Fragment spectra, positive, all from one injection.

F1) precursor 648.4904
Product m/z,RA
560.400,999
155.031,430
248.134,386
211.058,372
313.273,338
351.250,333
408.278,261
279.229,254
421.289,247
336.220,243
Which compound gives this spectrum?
No formula scored well. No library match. Observed at 6.9 min.

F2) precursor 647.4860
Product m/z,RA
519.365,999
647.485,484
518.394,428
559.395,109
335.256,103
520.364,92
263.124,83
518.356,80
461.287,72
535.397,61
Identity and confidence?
No formula scored well. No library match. Observed at 7.0 min.

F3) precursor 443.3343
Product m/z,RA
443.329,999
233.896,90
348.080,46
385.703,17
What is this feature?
Best ion formula, uncertain: C23H48NaO6+. This scan alone may not settle the call. Observed at 7.0 min.

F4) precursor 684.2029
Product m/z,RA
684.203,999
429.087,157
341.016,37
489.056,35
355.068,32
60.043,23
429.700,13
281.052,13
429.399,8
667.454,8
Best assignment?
Likely siloxane background ion. This scan alone may not settle the call. Observed at 6.9 min.

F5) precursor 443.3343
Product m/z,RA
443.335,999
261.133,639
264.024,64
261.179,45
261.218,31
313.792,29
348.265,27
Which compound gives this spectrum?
Best ion formula, uncertain: C23H48NaO6+. This scan alone may not settle the call. Observed at 6.5 min.

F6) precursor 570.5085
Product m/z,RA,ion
570.508,999,precursor
552.498,320,C34H66NO4+ loss of H2O
371.228,161,
133.085,52,
95.085,38,C7H11+
60.043,38,
553.492,37,
280.264,34,C18H34NO+
67.054,20,C5H7+
534.479,18,
Best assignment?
A weak lead: Cer 34:1;O4, C34H67NO5, [M+H]+. This scan alone may not settle the call. Observed at 6.7 min.

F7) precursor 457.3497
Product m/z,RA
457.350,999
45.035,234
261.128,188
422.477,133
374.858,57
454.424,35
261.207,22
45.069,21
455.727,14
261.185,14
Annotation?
Best ion formula, uncertain: C24H50NaO6+. This scan alone may not settle the call. Observed at 6.9 min.

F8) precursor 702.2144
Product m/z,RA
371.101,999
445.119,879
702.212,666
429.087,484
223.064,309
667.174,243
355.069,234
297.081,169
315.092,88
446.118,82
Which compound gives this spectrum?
Likely siloxane background ion. This scan alone may not settle the call. Observed at 6.5 min.

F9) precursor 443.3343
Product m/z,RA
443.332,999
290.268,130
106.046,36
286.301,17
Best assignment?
Best ion formula, uncertain: C23H48NaO6+. This scan alone may not settle the call. Observed at 6.6 min.

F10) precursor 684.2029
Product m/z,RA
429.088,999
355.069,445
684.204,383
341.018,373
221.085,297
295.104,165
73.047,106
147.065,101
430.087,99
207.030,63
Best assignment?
Likely siloxane background ion. Observed at 7.1 min.

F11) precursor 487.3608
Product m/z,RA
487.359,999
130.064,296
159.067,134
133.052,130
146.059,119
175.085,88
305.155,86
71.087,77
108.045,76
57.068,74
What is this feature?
Best ion formula, uncertain: C25H52NaO7+. This scan alone may not settle the call. Observed at 6.5 min.

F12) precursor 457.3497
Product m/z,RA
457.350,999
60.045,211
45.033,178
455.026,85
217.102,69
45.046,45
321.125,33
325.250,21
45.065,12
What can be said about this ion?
Best ion formula, uncertain: C24H50NaO6+. This scan alone may not settle the call. Observed at 7.0 min.

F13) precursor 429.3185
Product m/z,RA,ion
55.053,999,C4H7+
97.064,921,C6H9O+
69.071,677,C5H9+
429.324,376,
344.306,195,
239.175,135,
341.330,103,
107.968,101,
344.334,99,
426.677,74,
Identity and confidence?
Best ion formula, uncertain: C22H46NaO6+. This scan alone may not settle the call. Observed at 6.4 min.

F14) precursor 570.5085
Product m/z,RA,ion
552.498,999,C34H66NO4+ loss of H2O
280.262,243,C18H34NO+
534.488,237,C34H64NO3+ loss of 2 H2O
262.252,172,C18H32N+
133.086,145,
570.506,141,precursor
60.044,125,C2H6NO+
263.239,100,
298.274,86,C18H36NO2+
45.033,84,C2H5O+
What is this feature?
A weak lead: Cer 34:1;O4, C34H67NO5, [M+H]+. Observed at 6.7 min.

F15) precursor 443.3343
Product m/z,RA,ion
443.335,999,precursor
55.054,187,C4H7+
293.219,17,
What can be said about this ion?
Best ion formula, uncertain: C23H48NaO6+. This scan alone may not settle the call. Observed at 6.9 min.
Ranked candidates for C23H48O6 [M+Na]+: 2-[2-[2-[2-(2-tridecoxyethoxy)ethoxy]ethoxy]ethoxy]ethanol, CCCCCCCCCCCCCOCCOCCOCCOCCOCCO 0.11; CC(C)CCCCCCCCCCOCCOCCOCCOCCOCCO 0.03; not listed 0.86

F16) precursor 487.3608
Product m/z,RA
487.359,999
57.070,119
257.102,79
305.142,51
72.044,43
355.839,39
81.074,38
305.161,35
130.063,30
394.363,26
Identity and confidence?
Best ion formula, uncertain: C25H52NaO7+. This scan alone may not settle the call. Observed at 7.0 min.

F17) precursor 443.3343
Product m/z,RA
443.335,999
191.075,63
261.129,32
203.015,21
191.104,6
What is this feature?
The ion is C23H48NaO6+. This scan alone may not settle the call. Observed at 6.8 min.

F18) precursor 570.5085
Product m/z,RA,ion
60.044,999,
95.084,451,C7H11+
280.263,427,C18H34NO+
45.033,420,C2H5O+
89.059,413,
262.257,393,
79.054,392,C6H7+
93.069,327,C7H9+
91.053,253,C7H7+
67.054,251,C5H7+
Identity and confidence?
Best ion formula, uncertain: C34H68NO5+. Observed at 6.7 min.

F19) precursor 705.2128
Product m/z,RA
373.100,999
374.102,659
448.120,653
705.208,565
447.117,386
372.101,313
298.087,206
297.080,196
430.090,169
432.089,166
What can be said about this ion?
Likely siloxane background ion. This scan alone may not settle the call. Observed at 6.5 min.

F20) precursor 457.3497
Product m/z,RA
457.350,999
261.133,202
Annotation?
Best ion formula, uncertain: C24H50NaO6+. This scan alone may not settle the call. Observed at 6.6 min.

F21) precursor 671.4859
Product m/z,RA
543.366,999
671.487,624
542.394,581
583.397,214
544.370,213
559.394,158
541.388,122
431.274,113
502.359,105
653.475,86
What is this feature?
Tentative formulas, best first: C36H67N2O9+ (score 0.20, explains 100%). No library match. Observed at 6.7 min.

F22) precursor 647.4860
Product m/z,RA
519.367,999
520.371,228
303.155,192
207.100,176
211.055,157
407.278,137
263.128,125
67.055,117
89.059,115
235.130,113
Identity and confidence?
Small ions: 89.059 C4H9O2+, 67.055 C5H7+. No formula scored well. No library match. Observed at 7.0 min.

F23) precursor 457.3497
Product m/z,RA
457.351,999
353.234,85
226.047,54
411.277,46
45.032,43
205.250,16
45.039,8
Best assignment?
Best ion formula, uncertain: C24H50NaO6+. This scan alone may not settle the call. Observed at 6.8 min.

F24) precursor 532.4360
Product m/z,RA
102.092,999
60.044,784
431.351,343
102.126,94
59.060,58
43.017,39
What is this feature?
Tentative formulas, best first: C33H58NO4+ (score 0.86, explains 79%). If C33H58NO4+: assigned ions: 431.351 C28H47O3+, 102.092 C5H12NO+, 60.044 C2H6NO+. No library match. Observed at 7.0 min.

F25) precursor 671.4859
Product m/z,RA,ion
671.487,999,precursor
583.397,132,C34H56NaO6+ loss of C5H12O
653.475,130,C39H66NaO6+ loss of H2O
654.481,46,
502.363,32,
542.396,25,C32H55NaO5+•
431.278,18,
629.992,13,
597.413,11,C35H58NaO6+ loss of C4H10O
603.387,10,
Which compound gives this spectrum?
Best ion formula, uncertain: C39H68NaO7+. Observed at 6.6 min.

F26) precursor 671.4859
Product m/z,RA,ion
671.487,999,precursor
583.396,771,C34H56NaO6+ loss of C5H12O
653.477,475,C39H66NaO6+ loss of H2O
502.366,243,C31H50O5+•
418.267,186,
654.479,181,
542.395,145,C32H55NaO5+•
559.394,112,
531.366,75,
501.355,74,
What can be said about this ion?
Best ion formula, uncertain: C39H68NaO7+. Observed at 6.6 min.

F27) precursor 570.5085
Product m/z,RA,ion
60.044,999,C2H6NO+
280.265,223,
262.252,201,C18H32N+
83.085,169,C6H11+
45.034,152,C2H5O+
93.069,149,C7H9+
96.081,143,C6H10N+
107.085,134,C8H11+
95.085,133,C7H11+
72.044,125,C3H6NO+
Which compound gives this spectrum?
Ion C34H68NO5+, likely [M+H]+ of C34H67NO5; structure open. This scan alone may not settle the call. Observed at 6.7 min.

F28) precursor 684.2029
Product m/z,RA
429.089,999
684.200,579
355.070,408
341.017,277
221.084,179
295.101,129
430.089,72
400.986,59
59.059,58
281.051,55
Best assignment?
Likely siloxane background ion. Observed at 7.0 min.

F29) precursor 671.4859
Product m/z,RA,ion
583.398,999,C34H56NaO6+ loss of C5H12O
335.222,372,C20H31O4+
431.277,214,
247.130,177,
445.294,161,
337.274,124,C21H37O3+
486.324,116,
447.305,113,C25H44NaO5+
359.257,101,
362.204,100,
Annotation?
Best ion formula, uncertain: C39H68NaO7+. This scan alone may not settle the call. Observed at 6.6 min.
Ranked candidates for C39H68O7 [M+Na]+: Uvaricin, CCCCCCCCCCC(OC(C)=O)C1CCC(C2CCC(C(O)CCCCCCCCCCCCC3=CC(C)OC3=O)O2)O1 0.11; not listed 0.89

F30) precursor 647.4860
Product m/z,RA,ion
518.393,999,
559.396,997,C32H56NaO6+ loss of C5H12O
647.484,880,precursor
629.474,376,C37H66NaO6+ loss of H2O
517.387,248,C30H54NaO5+ loss of C7H14O2
519.367,180,C29H52NaO6+ loss of C8H16O
223.130,166,C11H20NaO3+
519.393,135,
407.275,115,
507.361,115,C28H52NaO6+ loss of C9H16O
What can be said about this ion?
Best ion formula, uncertain: C37H68NaO7+. Another ion of the same compound would help confirm this. Observed at 7.0 min.

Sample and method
Sample origin: Thapsia garganica
Preparation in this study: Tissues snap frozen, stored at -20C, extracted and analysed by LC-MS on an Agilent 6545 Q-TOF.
Dataset: Thapsia Chemical Defense
Tags: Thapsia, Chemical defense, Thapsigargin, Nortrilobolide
